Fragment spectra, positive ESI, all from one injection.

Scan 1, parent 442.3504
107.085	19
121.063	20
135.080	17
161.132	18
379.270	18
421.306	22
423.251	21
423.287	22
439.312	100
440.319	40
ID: Small ions: 161.132 C12H17+, 107.085 C8H11+. Formula: undetermined. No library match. Retention time: 469 s.

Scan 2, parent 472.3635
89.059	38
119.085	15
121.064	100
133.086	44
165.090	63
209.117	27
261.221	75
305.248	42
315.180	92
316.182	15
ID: Small ions: 133.086 C6H13O3+, 119.085 C9H11+, 89.059 C4H9O2+. Often a marker: 133.086 (polyethylene glycol unit), 89.059 (polyethylene glycol unit); isomers are possible. Formula: undetermined. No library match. Retention time: 473 s.

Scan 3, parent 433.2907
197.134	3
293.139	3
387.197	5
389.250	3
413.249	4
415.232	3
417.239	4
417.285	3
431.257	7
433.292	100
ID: Formula: undetermined. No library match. Retention time: 474 s.

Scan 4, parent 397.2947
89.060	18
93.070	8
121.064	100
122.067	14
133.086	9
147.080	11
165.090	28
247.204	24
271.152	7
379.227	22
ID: The ion is C23H41O5+. Retention time: 460 s.

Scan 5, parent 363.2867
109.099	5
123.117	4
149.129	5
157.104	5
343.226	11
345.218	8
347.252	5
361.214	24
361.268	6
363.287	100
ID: Small ions: 123.117 C9H15+. Formula: undetermined. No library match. Retention time: 467 s.

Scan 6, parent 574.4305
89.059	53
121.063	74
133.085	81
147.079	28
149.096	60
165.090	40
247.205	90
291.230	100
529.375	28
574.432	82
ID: Ion formula probably C31H60NO8+. Estimated probability 0.56. Retention time: 463 s.
Peak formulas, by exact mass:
  149.096 = C10H13O+
  165.090 = C10H13O2+
  247.205 = C17H27O+
  291.230 = C19H31O2+
  529.375 = C29H53O8+ (loss of C2H7N)
  574.432 = C31H60NO8+ (precursor)

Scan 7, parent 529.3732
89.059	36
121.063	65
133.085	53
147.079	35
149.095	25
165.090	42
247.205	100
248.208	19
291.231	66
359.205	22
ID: [M+H]+ of C29H52O8; a weak lead is CCCCCCCCCc1ccc(OCCOCCOCCOCCOCCOCCOCCO)cc1 or something close to it. Estimated probability 0.50. Retention time: 461 s.
Peak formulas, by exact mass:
  149.095 = C10H13O+
  165.090 = C10H13O2+
  247.205 = C17H27O+
  291.231 = C19H31O2+
  359.205 = C18H31O7+
Candidates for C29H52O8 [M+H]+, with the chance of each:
  CCCCCCCCCc1ccc(OCCOCCOCCOCCOCCOCCOCCO)cc1: 0.38
  CCCCCCC(C)(C)c1ccc(OCCOCCOCCOCCOCCOCCOCCO)cc1: 0.07
  CCCCCCCCCc1ccccc1OCCOCCOCCOCCOCCOCCOCCO: 0.05
  none of these: 0.50

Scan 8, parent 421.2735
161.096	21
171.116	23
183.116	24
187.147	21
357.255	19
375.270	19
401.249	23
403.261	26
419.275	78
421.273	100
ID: Ion formula probably C28H37O3+. Estimated probability 0.84. Retention time: 473 s.
Peak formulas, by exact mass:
  161.096 = C11H13O+
  171.116 = C13H15+
  183.116 = C14H15+
  187.147 = C14H19+
  357.255 = C27H33+ (loss of CH2O2 + H2O)
  375.270 = C27H35O+ (loss of CH2O2)
  403.261 = C28H35O2+ (loss of H2O)
  421.273 = C28H37O3+ (precursor)
Candidates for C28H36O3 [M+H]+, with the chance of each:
  Penijanthoid B, CC(=CC1OC(=O)C(C)C1C)C1CCC2=C3C=CC4=CC(=O)CCC4(C)C3CCC21C: 0.14
  none of these: 0.86

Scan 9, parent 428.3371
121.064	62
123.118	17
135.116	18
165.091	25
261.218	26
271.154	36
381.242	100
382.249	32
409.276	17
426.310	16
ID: Formula: undetermined. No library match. Retention time: 475 s.

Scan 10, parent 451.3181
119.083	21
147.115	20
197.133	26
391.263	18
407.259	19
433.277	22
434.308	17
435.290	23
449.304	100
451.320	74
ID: Ranked ion formulas (unconfirmed): C30H43O3+, score 0.09. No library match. Retention time: 481 s.

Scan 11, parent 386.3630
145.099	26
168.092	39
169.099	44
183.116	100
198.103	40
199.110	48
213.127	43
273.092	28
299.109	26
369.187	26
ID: Ion formula probably C23H48NO3+. Some main peaks are unassigned, so the spectrum may be mixed. Retention time: 469 s.

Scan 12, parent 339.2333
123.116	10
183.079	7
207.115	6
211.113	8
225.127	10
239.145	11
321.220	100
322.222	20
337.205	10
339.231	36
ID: Ion formula probably C23H31O2+. Estimated probability 0.58. Retention time: 475 s.
Peak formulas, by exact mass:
  123.116 = C9H15+
  183.079 = C13H11O+
  225.127 = C16H17O+
  321.220 = C23H29O+ (loss of H2O)
  339.231 = C23H31O2+ (precursor)

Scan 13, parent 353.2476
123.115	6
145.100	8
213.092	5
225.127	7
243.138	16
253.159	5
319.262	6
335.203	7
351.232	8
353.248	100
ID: Ion formula probably C24H33O2+. Retention time: 478 s.

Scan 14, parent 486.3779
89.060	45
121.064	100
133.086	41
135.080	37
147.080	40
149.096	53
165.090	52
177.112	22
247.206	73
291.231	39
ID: Small ions: 89.060 C4H9O2+. Often a marker: 89.060 (polyethylene glycol unit); isomers are possible. Formula: undetermined. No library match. Retention time: 465 s.

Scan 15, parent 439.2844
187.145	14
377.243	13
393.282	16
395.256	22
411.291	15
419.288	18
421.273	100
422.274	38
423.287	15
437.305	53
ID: Ion formula probably C28H39O4+. Retention time: 483 s.

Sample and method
Source given for the study: food metagenome
Mass spectrometer: maXis
Preparation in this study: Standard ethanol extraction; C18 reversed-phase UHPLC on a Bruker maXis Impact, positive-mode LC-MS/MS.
Material: black soil amendment
Extract: ethanol
Method: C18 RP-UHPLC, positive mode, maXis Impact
Study: GFOP - Food - Plate10 complex condiments
Accession: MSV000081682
